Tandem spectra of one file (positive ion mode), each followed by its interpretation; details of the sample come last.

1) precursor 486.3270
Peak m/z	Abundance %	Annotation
486.3300	42	precursor
469.3001	43	C22H45O10+ loss of NH3
469.1628	14
430.3254	11
425.2466	10
391.1567	9
369.0765	10
161.1413	9
145.0728	9
144.1102	12
143.1070	100	C8H15O2+
136.9168	14
133.0851	11
129.0703	9	C10H9+
ID: C22H48NO10+; most likely C22H44O10 as [M+NH4]+. No structure assigned. A better scan would help confirm this. Estimated probability 0.91. RT 261 s.
Chance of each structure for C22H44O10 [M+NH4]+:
- CCCCCC(=O)OCCOCCOCCOCCOCCOCCOCCOCCO: 0.41
- something else: 0.59

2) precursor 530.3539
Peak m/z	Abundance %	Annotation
530.3527	34	precursor
528.2988	10
514.3251	8	C23H48NO11+ loss of CH4
513.3250	31
344.1744	4
177.1087	4
144.1109	14
143.1073	100	C8H15O2+
133.0869	11	C6H13O3+
89.0599	11	C4H9O2+
ID: C24H52NO11+; most likely C24H48O11 as [M+NH4]+. No structure assigned. Class: Fatty Acyls. A better scan would help confirm this. Estimated probability 0.92. RT 263 s.
Chance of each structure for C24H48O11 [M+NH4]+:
- CCCCCC(=O)OCCOCCOCCOCCOCCOCCOCCOCCOCCO: 0.39
- CCC(C)CC(=O)OCCOCCOCCOCCOCCOCCOCCOCCOCCO (in silico): 0.06
- something else: 0.55

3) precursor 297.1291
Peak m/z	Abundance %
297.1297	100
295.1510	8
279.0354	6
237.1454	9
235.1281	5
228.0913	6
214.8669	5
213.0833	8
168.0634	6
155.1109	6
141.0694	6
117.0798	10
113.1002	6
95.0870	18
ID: Ion formula probably C13H22NaO6+. A better scan would help confirm this. RT 263 s.

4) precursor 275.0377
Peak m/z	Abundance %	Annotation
275.0387	23	precursor
261.0387	5
248.1486	5
235.0720	4
160.9734	19
158.9764	100	C7H5Cl2+
158.8969	4
134.9603	4
129.0723	11
115.0579	4
91.0551	10	C7H7+
ID: Composition C16H13Cl2+; not identified further. A better scan would help confirm this. Estimated probability 0.94. RT 264 s.

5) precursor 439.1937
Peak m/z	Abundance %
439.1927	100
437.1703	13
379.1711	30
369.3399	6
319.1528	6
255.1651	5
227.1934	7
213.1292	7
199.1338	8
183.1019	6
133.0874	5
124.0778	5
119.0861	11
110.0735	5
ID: Ion formula probably C20H32NaO9+. A better scan would help confirm this. RT 264 s.

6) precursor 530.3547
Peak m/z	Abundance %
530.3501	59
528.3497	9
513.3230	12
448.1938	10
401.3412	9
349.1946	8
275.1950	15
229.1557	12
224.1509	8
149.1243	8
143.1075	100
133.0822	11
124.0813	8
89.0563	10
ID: Fragments with one fitting formula: 143.1075 C8H15O2+. Formula: undetermined. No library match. RT 264 s.

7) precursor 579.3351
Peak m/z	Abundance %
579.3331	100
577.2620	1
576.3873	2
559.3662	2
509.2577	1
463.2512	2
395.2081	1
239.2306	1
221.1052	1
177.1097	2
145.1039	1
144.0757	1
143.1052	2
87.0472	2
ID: Ion formula probably C26H52NaO12+. This ion alone may not settle the call. RT 265 s.

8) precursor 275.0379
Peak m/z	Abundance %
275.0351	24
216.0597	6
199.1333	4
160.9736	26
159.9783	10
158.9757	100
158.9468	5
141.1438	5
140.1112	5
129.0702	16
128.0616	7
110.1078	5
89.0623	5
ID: Ion formula probably C16H13Cl2+. A better scan would help confirm this. RT 265 s.

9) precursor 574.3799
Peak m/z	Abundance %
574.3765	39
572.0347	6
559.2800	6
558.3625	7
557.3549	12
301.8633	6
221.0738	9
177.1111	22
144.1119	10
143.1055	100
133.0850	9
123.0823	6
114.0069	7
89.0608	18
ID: Composition C26H56NO12+; not identified further. A better scan would help confirm this. RT 266 s.

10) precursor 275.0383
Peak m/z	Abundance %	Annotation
275.0354	20
189.1340	5
160.9742	30
159.9825	7
158.9764	100	C7H5Cl2+
129.0683	14
122.9989	6	C7H4Cl+
91.0556	9
ID: Ion formula probably C16H13Cl2+. A better scan would help confirm this. Estimated probability 0.84. RT 266 s.
Chance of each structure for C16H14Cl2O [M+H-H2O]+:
- 4-(3,4-dichlorophenyl)-1,2,3,4-tetrahydronaphthalen-1-ol, OC1CCC(c2ccc(Cl)c(Cl)c2)c2ccccc21: 0.12
- something else: 0.88

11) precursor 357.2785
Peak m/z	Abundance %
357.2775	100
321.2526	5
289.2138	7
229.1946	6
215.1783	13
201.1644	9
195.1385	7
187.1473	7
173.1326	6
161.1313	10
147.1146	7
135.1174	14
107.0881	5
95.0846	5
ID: Composition C24H37O2+; not identified further. RT 267 s.

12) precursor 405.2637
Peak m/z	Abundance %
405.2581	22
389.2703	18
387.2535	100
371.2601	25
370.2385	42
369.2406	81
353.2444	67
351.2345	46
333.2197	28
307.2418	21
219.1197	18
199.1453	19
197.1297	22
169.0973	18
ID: C24H37O5+; most likely C24H36O5 as [M+H]+. No structure assigned. RT 267 s.

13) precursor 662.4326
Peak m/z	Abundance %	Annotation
662.4340	89	precursor
660.8772	17
660.3874	10
659.0493	7
648.0528	8
645.4056	30	C30H61O14+ loss of NH3
445.1075	7
379.1015	11
159.1185	9
143.1067	100	C8H15O2+
133.0869	21	C6H13O3+
131.0761	8
105.0710	9	C8H9+
89.0602	19	C4H9O2+
ID: Ion formula probably C30H64NO14+. Estimated probability 0.59. RT 268 s.

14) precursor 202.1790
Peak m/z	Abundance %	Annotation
202.1808	93	precursor
184.1716	26
178.9728	5
175.1966	20
174.1854	100	C10H24NO+ loss of CO
147.1166	11
114.9564	5
ID: C11H24NO2+; most likely C11H23NO2 as [M+H]+. No structure assigned. A better scan would help confirm this. Estimated probability 0.86. RT 269 s.

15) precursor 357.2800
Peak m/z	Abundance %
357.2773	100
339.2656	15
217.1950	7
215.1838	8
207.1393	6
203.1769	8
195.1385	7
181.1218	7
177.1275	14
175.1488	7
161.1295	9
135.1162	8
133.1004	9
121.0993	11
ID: Ion formula probably C24H37O2+. RT 270 s.

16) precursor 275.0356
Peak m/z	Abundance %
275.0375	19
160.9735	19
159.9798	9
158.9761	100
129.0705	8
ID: Likely inorganic or metal-containing ion. A better scan would help confirm this. Estimated probability 0.78. RT 273 s.

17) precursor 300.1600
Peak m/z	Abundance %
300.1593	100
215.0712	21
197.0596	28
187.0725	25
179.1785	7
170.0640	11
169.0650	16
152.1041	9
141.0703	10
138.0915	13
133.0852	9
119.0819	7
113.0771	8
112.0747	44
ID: Ion formula probably C18H22NO3+. RT 276 s.

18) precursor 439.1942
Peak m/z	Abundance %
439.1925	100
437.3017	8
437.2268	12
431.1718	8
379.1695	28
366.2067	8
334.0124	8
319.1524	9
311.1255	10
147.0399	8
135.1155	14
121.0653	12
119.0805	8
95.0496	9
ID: Ion formula probably C20H32NaO9+. A better scan would help confirm this. RT 276 s.

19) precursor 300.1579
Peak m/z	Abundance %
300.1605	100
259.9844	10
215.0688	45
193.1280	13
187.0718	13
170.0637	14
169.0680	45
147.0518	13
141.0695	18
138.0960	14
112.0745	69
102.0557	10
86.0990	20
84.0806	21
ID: Ion formula probably C18H22NO3+. A better scan would help confirm this. RT 277 s.

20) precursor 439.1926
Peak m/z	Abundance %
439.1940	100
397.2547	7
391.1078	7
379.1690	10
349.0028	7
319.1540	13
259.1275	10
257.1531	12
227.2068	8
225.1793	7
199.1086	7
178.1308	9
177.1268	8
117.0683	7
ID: Formula: undetermined. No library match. RT 277 s.

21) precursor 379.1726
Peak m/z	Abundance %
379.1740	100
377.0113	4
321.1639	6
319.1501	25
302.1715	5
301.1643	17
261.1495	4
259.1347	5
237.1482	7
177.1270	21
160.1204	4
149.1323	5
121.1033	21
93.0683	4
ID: Ion formula probably C18H28NaO7+. RT 279 s.

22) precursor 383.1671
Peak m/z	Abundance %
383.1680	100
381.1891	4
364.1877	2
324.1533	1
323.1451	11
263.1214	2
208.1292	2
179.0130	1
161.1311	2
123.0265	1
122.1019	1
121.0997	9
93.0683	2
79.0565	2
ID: Ion formula probably C17H28NaO8+. RT 280 s.

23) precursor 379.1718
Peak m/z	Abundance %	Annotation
379.1722	93	precursor
361.2830	13
320.1512	14
319.1514	43	C16H24NaO5+ loss of C2H4O2
303.1751	7
301.1649	45	C15H25O6+ loss of C3H3NaO
237.1491	10	C14H21O3+
182.1291	9
178.1340	8
177.1262	17	C10H18NaO+
122.1046	21
121.1018	100	C9H13+
93.0703	11	C7H9+
79.0541	12	C6H7+
ID: Ion formula probably C18H28NaO7+. A better scan would help confirm this. Estimated probability 0.82. RT 280 s.

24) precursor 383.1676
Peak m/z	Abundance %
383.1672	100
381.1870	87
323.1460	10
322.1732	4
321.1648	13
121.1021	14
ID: Ion formula probably C17H28NaO8+. A better scan would help confirm this. RT 282 s.

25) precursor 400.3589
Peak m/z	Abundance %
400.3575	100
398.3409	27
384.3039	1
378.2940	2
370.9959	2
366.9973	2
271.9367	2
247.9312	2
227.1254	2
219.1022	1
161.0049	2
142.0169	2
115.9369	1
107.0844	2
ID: Composition C27H46NO+; not identified further. A better scan would help confirm this. RT 285 s.

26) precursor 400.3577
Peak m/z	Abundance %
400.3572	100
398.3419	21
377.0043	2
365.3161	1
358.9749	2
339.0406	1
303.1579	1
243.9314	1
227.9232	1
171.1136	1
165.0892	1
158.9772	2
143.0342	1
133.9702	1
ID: Composition C27H46NO+; not identified further. A better scan would help confirm this. RT 286 s.

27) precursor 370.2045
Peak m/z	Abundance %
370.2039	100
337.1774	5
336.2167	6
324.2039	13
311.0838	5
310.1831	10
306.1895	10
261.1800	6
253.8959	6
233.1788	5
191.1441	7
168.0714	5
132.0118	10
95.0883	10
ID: Ion formula probably C19H32NO4S+. A better scan would help confirm this. RT 287 s.

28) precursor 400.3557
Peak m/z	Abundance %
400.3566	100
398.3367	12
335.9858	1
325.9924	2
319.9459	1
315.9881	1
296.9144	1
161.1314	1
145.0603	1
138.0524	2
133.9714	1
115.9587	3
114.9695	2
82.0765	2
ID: Ion formula probably C27H46NO+. A better scan would help confirm this. RT 287 s.

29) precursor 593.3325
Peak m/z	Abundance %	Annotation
593.3401	17	precursor
591.3715	32
591.3046	20
468.2433	25	C30H32N2O3+•
315.2055	11
304.1763	16	C14H26NO6+
303.1688	54
301.1594	17	C22H21O+
291.1425	11
285.1534	21	C21H19N+•
187.1129	16	C13H15O+
180.1000	100
166.0858	16	C9H12NO2+
124.0779	23
ID: C33H45N4O6+; most likely C33H44N4O6 as [M+H]+. No structure assigned. Class: Tetrapyrroles and derivatives. Estimated probability 0.89. RT 287 s.
Chance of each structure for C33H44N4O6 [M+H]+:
- Urobilinogen, CCC1=C(C)C(Cc2[nH]c(Cc3[nH]c(CC4NC(=O)C(C)=C4CC)c(C)c3CCC(=O)O)c(CCC(=O)O)c2C)NC1=O: 0.47
- CCC1=C(C)C(Cc2[nH]c(Cc3[nH]c(C=C4NC(=O)C(C)C4CC)c(C)c3CCC(=O)O)c(CCC(=O)O)c2C)NC1=O: 0.04
- CCC1=C(C)C(Cc2[nH]c(Cc3[nH]c(CC4NC(=O)C(CC)=C4C)c(C)c3CCC(=O)O)c(CCC(=O)O)c2C)NC1=O: 0.03
- something else: 0.46

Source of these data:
Source: Homo sapiens
MS platform: maXis impact HD
This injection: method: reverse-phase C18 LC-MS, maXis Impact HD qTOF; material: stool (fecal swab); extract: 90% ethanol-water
Project: American Gut Phase 1 - Metabolomics
Tags: human, stool, fecal, metabolome
